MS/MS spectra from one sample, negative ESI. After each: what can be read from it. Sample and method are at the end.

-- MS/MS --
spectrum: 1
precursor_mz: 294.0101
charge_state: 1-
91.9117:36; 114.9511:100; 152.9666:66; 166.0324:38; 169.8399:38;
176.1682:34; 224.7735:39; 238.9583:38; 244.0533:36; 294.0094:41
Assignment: Reads as inorganic or metal-containing ion. (p = 0.65). Eluted at 355 s. Energy setting: 35.

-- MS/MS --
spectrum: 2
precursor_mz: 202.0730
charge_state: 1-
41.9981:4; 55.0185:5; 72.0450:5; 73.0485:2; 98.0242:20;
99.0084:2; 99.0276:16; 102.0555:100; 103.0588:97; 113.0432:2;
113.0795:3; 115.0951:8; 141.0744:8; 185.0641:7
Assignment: No confident formula. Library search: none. The spectrum may be mixed. Eluted at 326 s. Energy setting: 35.

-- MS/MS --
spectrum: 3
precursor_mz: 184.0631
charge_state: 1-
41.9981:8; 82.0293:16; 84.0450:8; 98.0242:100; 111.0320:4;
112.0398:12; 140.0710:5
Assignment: No confident formula. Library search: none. Eluted at 327 s. Energy setting: 35.

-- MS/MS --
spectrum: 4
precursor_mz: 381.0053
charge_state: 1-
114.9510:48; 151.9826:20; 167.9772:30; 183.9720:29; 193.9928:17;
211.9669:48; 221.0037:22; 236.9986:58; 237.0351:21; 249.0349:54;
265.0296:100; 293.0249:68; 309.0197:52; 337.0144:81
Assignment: Mass differences fit CO2 to 337.0144. Ranked ion formulas (unconfirmed): C10H9N2O14-, score 0.15. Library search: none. Eluted at 83 s. Energy setting: 35.

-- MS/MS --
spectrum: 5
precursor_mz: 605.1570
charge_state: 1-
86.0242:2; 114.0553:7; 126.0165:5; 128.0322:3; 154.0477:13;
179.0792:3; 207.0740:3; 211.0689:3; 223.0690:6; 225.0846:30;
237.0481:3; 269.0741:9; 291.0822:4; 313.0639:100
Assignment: Best ion formula, uncertain: C20H30N4NaO16-. Another ion of the same compound would help confirm this. (p = 0.88). Eluted at 77 s. Energy setting: 35.
Peaks: 114.0553: C5H8NO2- | 126.0165: C3H5NNaO3- | 154.0477: C5H9NNaO3- | 223.0690: C8H12N2NaO4- | 225.0846: C8H14N2NaO4- | 269.0741: C9H14N2NaO6- | 313.0639: C10H14N2NaO8-

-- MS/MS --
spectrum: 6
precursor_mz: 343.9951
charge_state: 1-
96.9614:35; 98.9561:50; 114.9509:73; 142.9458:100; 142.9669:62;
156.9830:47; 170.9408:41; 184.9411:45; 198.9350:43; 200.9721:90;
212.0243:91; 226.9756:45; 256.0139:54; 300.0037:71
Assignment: Reads as inorganic or metal-containing ion. (p = 0.80). Eluted at 239 s. Energy setting: 35.

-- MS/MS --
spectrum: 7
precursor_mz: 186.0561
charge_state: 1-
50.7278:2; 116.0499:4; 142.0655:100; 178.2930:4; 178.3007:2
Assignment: Likely formula C11H9NO2 ([M-H]-, ion C11H8NO2-). Class: Indoles and derivatives. (p = 0.98). Eluted at 369 s. Energy setting: 35.
Peaks: 116.0499: C8H6N- (C3H2O2 lost) | 142.0655: C10H8N- (CO2 lost)
Ranked candidates for C11H9NO2 [M-H]-: Indoleacrylic acid, O=C(O)C=Cc1c[nH]c2ccccc12 41% | 1-methyl-1,4-dihydrofuro[3,4-b]indol-3-one, CC1OC(=O)c2[nH]c3ccccc3c21 4% | not listed 55%

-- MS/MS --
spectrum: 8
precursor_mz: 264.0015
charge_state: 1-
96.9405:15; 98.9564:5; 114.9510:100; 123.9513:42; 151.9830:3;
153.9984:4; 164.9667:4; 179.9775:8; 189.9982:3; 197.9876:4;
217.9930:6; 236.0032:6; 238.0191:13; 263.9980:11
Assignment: Reads as inorganic or metal-containing ion. (p = 0.80). Eluted at 327 s. Energy setting: 35.

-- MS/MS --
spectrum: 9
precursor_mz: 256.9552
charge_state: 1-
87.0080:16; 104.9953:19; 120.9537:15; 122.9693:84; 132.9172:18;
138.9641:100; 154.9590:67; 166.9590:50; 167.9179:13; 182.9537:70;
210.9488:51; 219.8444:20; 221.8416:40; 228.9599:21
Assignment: Reads as inorganic or metal-containing ion. (p = 0.80). Eluted at 376 s. Energy setting: 35.

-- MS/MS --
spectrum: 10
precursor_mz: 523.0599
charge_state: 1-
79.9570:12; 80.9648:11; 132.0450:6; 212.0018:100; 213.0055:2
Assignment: Ranked ion formulas (unconfirmed): C20H19N4O9S2-, score 0.34. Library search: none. Eluted at 398 s. Energy setting: 35.

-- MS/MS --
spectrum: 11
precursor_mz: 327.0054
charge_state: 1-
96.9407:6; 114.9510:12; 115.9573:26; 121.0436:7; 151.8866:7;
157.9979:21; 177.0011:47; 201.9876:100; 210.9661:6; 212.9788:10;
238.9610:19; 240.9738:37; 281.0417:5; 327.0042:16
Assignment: Reads as inorganic or metal-containing ion. A better scan would help confirm this. (p = 0.78). Eluted at 109 s. Energy setting: 35.

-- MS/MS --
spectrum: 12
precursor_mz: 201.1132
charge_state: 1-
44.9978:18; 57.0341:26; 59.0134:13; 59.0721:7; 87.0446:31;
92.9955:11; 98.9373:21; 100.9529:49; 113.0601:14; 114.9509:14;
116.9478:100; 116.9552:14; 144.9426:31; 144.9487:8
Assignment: Likely formula C10H18O4 ([M-H]-, ion C10H17O4-). Some main peaks are unassigned, so the spectrum may be mixed. The spectrum may be mixed. Eluted at 404 s. Energy setting: 35.

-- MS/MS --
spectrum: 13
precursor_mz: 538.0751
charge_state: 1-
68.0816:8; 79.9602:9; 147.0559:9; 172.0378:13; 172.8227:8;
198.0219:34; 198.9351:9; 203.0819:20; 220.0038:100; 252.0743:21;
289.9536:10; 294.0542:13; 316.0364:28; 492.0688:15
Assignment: Best ion formula, uncertain: C19H21N3NaO12S-. Another ion of the same compound would help confirm this. (p = 0.66). Eluted at 409 s. Energy setting: 35.
Peaks: 147.0559: C8H7N2O- | 172.0378: C8H7NNaO2- | 198.0219: C8H8NO3S- | 252.0743: C12H11N3NaO2- | 316.0364: C12H11N3NaO4S-

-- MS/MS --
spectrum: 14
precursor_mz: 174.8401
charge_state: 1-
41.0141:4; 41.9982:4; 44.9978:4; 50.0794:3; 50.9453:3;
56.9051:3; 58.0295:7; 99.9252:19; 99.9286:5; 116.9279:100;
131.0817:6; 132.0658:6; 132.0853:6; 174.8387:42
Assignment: No confident formula. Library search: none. Eluted at 72 s. Energy setting: 35.

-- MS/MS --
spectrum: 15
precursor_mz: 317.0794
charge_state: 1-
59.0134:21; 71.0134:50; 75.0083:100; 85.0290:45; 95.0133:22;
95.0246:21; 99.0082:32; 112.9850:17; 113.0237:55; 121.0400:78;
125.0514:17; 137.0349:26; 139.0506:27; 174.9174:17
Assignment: No confident formula. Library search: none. Eluted at 341 s. Energy setting: 35.

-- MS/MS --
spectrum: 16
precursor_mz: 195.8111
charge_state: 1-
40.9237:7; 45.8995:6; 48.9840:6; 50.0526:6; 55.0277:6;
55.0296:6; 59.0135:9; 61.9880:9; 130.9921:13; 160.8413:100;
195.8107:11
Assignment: Reads as inorganic or metal-containing ion. A better scan would help confirm this. (p = 0.78). Eluted at 359 s. Energy setting: 35.

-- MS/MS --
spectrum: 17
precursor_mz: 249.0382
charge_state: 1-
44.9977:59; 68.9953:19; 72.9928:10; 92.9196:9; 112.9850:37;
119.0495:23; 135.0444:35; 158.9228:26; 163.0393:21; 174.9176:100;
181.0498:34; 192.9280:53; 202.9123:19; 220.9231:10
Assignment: Likely formula C9H10O4 ([M-H+HCOONa]-, ion C10H10NaO6-). Another ion of the same compound would help confirm this. (p = 0.92) The spectrum may be mixed. Eluted at 354 s. Energy setting: 35.
Peaks: 44.9977: CHO2- | 68.9953: CH2NaO2- (C9H8O4 lost) | 72.9928: C2HO3- (C8H9NaO3 lost) | 112.9850: C2H2NaO4- (C8H8O2 lost) | 119.0495: C8H7O- (C2H3NaO5 lost) | 135.0444: C8H7O2- (C2H3NaO4 lost) | 163.0393: C9H7O3- (CH3NaO3 lost) | 181.0498: C9H9O4- (CHNaO2 lost)

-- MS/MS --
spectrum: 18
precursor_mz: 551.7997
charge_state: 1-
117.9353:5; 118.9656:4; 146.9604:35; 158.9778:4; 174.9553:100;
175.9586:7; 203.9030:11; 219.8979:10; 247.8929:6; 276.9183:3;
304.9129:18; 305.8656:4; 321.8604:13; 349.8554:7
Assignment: Reads as inorganic or metal-containing ion. (p = 0.80). Eluted at 51 s. Energy setting: 35.

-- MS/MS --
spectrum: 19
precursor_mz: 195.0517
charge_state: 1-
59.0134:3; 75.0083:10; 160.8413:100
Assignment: Composition C6H11O7-; not identified further. Some main peaks are unassigned, so the spectrum may be mixed. Eluted at 66 s. Energy setting: 35.

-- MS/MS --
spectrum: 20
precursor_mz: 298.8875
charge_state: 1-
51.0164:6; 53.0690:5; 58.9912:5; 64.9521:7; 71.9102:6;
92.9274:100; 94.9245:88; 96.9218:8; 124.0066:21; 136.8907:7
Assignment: Reads as inorganic or metal-containing ion. (p = 0.80). Eluted at 63 s. Energy setting: 35.

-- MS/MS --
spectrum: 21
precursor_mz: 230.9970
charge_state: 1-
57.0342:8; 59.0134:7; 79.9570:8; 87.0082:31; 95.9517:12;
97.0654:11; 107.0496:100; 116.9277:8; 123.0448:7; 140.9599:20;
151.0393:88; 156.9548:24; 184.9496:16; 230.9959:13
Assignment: Tentatively 2-[4-(sulfooxy)phenyl]acetic acid, O=C(O)Cc1ccc(OS(=O)(=O)O)cc1 (C8H8O6S, [M-H]-). Class: Organic sulfuric acids and derivatives. (p = 0.68) The spectrum may be mixed. Eluted at 365 s. Energy setting: 35.
Peaks: 59.0134: C2H3O2- (C6H4O4S lost) | 87.0082: C3H3O3- (C5H4O3S lost) | 107.0496: C7H7O- (CO5S lost) | 123.0448: C7H7O2- (CO4S lost) | 151.0393: C8H7O3- (SO3 lost) | 230.9959: C8H7O6S- precursor
Ranked candidates for C8H8O6S [M-H]-: 2-[4-(sulfooxy)phenyl]acetic acid, O=C(O)Cc1ccc(OS(=O)(=O)O)cc1 68% | 2-Hydroxyphenylacetic acid sulfate, O=C(O)Cc1ccccc1OS(=O)(=O)O 3% | not listed 29%

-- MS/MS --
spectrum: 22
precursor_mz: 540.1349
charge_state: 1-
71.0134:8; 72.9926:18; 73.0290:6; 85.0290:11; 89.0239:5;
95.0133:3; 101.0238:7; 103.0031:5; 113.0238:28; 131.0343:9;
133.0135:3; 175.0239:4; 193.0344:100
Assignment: Ranked ion formulas (unconfirmed): C23H26NO14-, score 0.44. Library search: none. Eluted at 399 s. Energy setting: 35.

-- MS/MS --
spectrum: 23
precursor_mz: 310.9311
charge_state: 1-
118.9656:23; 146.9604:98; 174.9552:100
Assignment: Reads as inorganic or metal-containing ion. (p = 0.80). Eluted at 54 s. Energy setting: 35.

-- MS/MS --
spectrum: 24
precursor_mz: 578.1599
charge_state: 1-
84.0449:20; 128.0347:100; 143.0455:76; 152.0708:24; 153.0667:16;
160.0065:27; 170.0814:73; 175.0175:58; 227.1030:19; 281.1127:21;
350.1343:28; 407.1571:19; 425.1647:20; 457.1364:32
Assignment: No confident formula. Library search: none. Eluted at 358 s. Energy setting: 35.

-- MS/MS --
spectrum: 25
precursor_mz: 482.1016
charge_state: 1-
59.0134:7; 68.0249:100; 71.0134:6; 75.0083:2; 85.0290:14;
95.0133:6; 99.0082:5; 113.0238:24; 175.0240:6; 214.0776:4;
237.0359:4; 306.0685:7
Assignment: No confident formula. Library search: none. Eluted at 416 s. Energy setting: 35.

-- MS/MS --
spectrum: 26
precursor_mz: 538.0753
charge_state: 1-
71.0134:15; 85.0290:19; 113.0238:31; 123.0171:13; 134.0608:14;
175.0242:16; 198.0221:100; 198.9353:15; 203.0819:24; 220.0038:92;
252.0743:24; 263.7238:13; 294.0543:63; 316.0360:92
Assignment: Best ion formula, uncertain: C19H21N3NaO12S-. Another ion of the same compound would help confirm this. (p = 0.82). Eluted at 368 s. Energy setting: 35.
Peaks: 71.0134: C3H3O2- | 85.0290: C4H5O2- | 113.0238: C5H5O3- | 123.0171: C3H4N2NaO2- | 134.0608: C8H8NO- | 175.0242: C6H7O6- | 198.0221: C8H8NO3S- | 252.0743: C12H11N3NaO2- | 316.0360: C12H11N3NaO4S-

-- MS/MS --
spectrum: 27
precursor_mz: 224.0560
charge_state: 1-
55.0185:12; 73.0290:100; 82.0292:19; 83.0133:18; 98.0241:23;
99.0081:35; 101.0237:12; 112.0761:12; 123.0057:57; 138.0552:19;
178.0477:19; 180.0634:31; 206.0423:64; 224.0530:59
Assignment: Mass differences fit C3H2O3 to 138.0552. No confident formula. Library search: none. Eluted at 327 s. Energy setting: 35.

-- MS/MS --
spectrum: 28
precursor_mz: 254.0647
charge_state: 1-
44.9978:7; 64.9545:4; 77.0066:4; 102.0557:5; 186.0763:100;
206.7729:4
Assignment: Likely formula C8H13NO4 ([M-H+HCOONa]-, ion C9H13NNaO6-). Another ion of the same compound would help confirm this. (p = 0.82). Eluted at 354 s. Energy setting: 35.
Peaks: 44.9978: CHO2- | 102.0557: C4H8NO2- (C5H5NaO4 lost) | 186.0763: C8H12NO4- (CHNaO2 lost)

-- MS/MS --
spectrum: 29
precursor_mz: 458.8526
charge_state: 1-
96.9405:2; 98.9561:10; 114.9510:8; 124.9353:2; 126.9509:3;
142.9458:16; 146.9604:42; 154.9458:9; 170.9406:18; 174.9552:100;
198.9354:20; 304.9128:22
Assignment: Reads as inorganic or metal-containing ion. (p = 0.80). Eluted at 50 s. Energy setting: 35.

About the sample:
Sample origin: Homo sapiens
Acquired on: Thermo Orbitrap Fusion Lumos Tribrid
Study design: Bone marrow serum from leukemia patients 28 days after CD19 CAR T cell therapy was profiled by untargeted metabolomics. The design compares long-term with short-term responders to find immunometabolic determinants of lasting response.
Sample: material: bone marrow serum; clinical group: leukemia, short-term responder to CD19 CAR T therapy; method: reversed-phase negative; time: day 28 after CAR T infusion; treatment: CD19 CAR T cell therapy
Title: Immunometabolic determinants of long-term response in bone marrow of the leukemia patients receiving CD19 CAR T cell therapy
